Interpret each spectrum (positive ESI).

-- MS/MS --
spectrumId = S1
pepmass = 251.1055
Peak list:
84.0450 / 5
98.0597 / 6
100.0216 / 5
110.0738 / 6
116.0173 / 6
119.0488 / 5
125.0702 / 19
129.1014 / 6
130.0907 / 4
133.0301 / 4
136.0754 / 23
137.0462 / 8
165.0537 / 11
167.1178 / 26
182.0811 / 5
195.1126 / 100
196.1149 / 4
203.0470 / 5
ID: Low-mass fragments fit 98.0597 C5H8NO+. No formula scored well. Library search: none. Retention 26 s.

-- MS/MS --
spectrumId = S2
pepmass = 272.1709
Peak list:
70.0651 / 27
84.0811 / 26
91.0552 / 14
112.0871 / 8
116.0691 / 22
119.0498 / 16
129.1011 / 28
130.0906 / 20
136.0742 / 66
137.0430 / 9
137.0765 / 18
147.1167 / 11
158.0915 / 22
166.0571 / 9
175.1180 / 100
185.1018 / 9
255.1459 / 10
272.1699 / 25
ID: Best ion formula, uncertain: C11H22N5O3+. This ion alone may not settle the call. Estimated probability 0.57. Retention 27 s.
Peak formulas, by exact mass: m/z 272.1699 C11H22N5O3+ (precursor); m/z 185.1018 C7H13N4O2+ (C4H9NO lost); m/z 175.1180 C6H15N4O2+ (C5H7NO lost); m/z 158.0915 C6H12N3O2+ (C5H10N2O lost); m/z 112.0871 C5H10N3+ (C6H12N2O3 lost); m/z 84.0811 C5H10N+ (C6H12N4O3 lost); m/z 70.0651 C4H8N+

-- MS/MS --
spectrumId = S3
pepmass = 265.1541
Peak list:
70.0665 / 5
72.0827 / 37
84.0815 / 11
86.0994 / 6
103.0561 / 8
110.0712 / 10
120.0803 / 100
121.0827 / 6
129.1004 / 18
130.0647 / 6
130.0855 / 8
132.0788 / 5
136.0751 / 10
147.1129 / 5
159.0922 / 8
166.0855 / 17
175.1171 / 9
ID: Likely Phenylalanylvaline, CC(C)C(NC(=O)C(N)Cc1ccccc1)C(=O)O or a close isomer (C14H20N2O3, [M+H]+). This scan alone may not settle the call. Estimated probability 0.74. Retention 141 s.
Ranked candidates for C14H20N2O3 [M+H]+: 0.74 Phenylalanylvaline, CC(C)C(NC(=O)C(N)Cc1ccccc1)C(=O)O; 0.26 other
Peak formulas, by exact mass: m/z 166.0855 C9H12NO2+ (C5H9NO lost); m/z 136.0751 C8H10NO+ (C6H11NO2 lost); m/z 130.0855 C6H12NO2+ (C8H9NO lost); m/z 130.0647 C9H8N+ (C5H13NO3 lost); m/z 84.0815 C5H10N+ (C9H11NO3 lost)

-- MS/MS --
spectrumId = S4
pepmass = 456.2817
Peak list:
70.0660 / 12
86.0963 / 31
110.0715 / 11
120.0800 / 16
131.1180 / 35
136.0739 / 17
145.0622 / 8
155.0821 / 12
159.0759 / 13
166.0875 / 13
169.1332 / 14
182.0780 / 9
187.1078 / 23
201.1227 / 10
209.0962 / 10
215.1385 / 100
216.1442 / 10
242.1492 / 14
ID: Best ion formula, uncertain: C21H38N5O6+. This scan alone may not settle the call. Estimated probability 0.75. Retention 148 s.
Peak formulas, by exact mass: m/z 242.1492 C11H20N3O3+; m/z 215.1385 C10H19N2O3+; m/z 209.0962 C15H13O+; m/z 201.1227 C9H17N2O3+; m/z 187.1078 C8H15N2O3+; m/z 169.1332 C9H17N2O+; m/z 159.0759 C6H11N2O3+; m/z 136.0739 C6H8N4+•; m/z 131.1180 C6H15N2O+; m/z 110.0715 C5H8N3+; m/z 86.0963 C5H12N+

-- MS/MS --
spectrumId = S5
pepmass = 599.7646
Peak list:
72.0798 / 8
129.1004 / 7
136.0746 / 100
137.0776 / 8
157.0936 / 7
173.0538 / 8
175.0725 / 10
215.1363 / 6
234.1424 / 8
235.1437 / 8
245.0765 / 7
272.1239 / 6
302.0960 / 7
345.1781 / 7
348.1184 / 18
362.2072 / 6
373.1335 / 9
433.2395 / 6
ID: Low-mass fragments fit 72.0798 C4H10N+. No formula scored well. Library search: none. Retention 150 s.

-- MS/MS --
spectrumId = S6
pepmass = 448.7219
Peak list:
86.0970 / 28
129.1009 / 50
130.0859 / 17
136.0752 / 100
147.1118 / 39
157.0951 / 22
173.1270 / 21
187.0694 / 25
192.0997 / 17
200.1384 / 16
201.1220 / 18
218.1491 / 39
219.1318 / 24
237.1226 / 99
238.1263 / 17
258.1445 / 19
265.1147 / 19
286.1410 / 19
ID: Low-mass fragments fit 136.0752 C8H10NO+, 130.0859 C6H12NO2+, 86.0970 C5H12N+. No formula scored well. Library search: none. Retention 155 s.

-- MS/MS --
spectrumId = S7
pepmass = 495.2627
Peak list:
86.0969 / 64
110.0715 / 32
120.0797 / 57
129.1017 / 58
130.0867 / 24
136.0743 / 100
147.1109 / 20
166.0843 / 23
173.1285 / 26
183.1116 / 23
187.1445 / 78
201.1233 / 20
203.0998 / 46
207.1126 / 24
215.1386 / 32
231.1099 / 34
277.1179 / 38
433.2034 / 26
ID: Low-mass fragments fit 86.0969 C5H12N+. No formula scored well. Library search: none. Retention 169 s.

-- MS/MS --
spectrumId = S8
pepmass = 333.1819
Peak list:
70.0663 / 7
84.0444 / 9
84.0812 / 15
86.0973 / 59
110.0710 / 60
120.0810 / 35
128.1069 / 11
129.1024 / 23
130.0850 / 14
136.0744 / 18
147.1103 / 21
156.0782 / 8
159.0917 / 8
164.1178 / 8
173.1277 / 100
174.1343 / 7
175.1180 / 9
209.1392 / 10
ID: Low-mass fragments fit 128.1069 C7H14NO+, 110.0710 C5H8N3+, 84.0812 C5H10N+, 84.0444 C4H6NO+. No formula scored well. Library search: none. Retention 181 s.

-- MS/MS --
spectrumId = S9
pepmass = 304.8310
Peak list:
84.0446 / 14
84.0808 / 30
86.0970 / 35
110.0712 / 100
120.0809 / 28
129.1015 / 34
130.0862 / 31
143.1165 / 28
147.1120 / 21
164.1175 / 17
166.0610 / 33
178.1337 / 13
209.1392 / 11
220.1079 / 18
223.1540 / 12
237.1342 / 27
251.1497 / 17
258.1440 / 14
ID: Low-mass fragments fit 86.0970 C5H12N+, 84.0808 C5H10N+, 84.0446 C4H6NO+. No formula scored well. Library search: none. Retention 191 s.

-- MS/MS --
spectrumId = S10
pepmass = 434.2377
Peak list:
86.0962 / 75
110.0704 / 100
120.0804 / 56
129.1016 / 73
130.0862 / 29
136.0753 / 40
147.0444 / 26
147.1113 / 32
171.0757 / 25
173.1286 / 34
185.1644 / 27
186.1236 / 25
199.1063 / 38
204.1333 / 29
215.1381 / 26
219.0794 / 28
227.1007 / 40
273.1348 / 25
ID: Low-mass fragments fit 171.0757 C7H11N2O3+, 136.0753 C8H10NO+, 130.0862 C6H12NO2+, 110.0704 C5H8N3+, 86.0962 C5H12N+. No formula scored well. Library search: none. Retention 194 s.

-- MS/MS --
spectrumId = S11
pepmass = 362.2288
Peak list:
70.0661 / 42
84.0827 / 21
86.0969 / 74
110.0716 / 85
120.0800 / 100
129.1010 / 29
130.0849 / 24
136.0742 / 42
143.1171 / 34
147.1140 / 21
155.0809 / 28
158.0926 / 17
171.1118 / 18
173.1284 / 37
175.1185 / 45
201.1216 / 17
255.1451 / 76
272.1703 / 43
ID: Low-mass fragments fit 155.0809 C7H11N2O2+, 86.0969 C5H12N+. Candidate ion formulas, none certain: C16H32N3O6+ 0.12. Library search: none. Retention 202 s.

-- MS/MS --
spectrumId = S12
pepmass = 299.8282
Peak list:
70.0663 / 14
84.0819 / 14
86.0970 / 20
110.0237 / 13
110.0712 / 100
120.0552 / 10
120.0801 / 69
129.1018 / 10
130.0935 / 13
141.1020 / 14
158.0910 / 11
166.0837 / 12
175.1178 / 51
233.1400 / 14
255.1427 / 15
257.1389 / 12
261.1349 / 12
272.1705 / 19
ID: No formula scored well. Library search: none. Retention 214 s.

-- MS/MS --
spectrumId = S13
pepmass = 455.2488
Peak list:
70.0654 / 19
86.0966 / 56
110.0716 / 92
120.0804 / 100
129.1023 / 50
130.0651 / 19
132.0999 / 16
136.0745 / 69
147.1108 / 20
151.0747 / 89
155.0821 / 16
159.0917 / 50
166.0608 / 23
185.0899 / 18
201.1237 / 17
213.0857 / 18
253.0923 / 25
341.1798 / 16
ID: Low-mass fragments fit 159.0917 C10H11N2+, 130.0651 C9H8N+, 86.0966 C5H12N+, 70.0654 C4H8N+. No formula scored well. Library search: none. Retention 225 s.

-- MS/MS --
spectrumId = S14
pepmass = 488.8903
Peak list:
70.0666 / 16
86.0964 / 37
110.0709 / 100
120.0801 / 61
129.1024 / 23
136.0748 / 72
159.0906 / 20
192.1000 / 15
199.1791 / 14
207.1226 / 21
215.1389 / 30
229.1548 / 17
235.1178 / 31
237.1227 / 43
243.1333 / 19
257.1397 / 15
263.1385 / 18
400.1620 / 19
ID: Low-mass fragments fit 159.0906 C10H11N2+, 110.0709 C5H8N3+, 86.0964 C5H12N+. No formula scored well. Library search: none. Retention 226 s.

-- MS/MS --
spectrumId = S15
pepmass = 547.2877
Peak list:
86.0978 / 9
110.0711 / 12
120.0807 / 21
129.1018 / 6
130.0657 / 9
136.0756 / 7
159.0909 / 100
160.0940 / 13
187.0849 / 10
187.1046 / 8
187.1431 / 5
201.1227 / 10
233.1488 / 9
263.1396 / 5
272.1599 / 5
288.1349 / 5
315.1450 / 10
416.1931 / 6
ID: C26H39N6O7+; most likely C26H38N6O7 as [M+H]+. No structure assigned. Estimated probability 0.81. Retention 227 s.
Peak formulas, by exact mass: m/z 315.1450 C16H19N4O3+; m/z 272.1599 C12H22N3O4+; m/z 233.1488 C10H21N2O4+; m/z 201.1227 C9H17N2O3+; m/z 187.1431 C9H19N2O2+; m/z 159.0909 C10H11N2+; m/z 136.0756 C8H10NO+; m/z 110.0711 C5H8N3+

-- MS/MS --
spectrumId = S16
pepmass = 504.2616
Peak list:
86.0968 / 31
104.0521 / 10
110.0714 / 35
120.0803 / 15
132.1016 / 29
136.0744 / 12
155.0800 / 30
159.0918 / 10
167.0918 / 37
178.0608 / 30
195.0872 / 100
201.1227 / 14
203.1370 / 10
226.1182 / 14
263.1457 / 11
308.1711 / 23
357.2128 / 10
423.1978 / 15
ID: Low-mass fragments fit 132.1016 C6H14NO2+, 86.0968 C5H12N+. No formula scored well. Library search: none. Retention 227 s.

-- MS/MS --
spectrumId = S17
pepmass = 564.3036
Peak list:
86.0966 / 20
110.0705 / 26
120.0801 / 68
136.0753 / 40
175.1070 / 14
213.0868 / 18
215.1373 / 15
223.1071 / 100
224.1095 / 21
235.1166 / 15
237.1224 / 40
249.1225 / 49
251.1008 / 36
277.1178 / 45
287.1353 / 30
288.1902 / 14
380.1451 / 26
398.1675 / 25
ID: C27H42N5O8+; most likely C27H41N5O8 as [M+H]+. No structure assigned. This scan alone may not settle the call. Estimated probability 0.76. Retention 230 s.
Peak formulas, by exact mass: m/z 380.1451 C17H22N3O7+ (C10H20N2O lost); m/z 288.1902 C13H26N3O4+; m/z 277.1178 C14H17N2O4+; m/z 251.1008 C12H15N2O4+; m/z 249.1225 C13H17N2O3+; m/z 237.1224 C12H17N2O3+; m/z 235.1166 C10H19O6+; m/z 223.1071 C11H15N2O3+; m/z 213.0868 C9H13N2O4+; m/z 175.1070 C7H15N2O3+; m/z 136.0753 C8H10NO+; m/z 110.0705 C5H8N3+; m/z 86.0966 C5H12N+

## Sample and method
Organism: Mus musculus
MS platform: impact
Study design: Untargeted LC-MS/MS metabolomics of a large set of mouse-derived samples arranged in 96-well plates, with solvent blanks, 50% methanol controls and standard mix QCs.
Sample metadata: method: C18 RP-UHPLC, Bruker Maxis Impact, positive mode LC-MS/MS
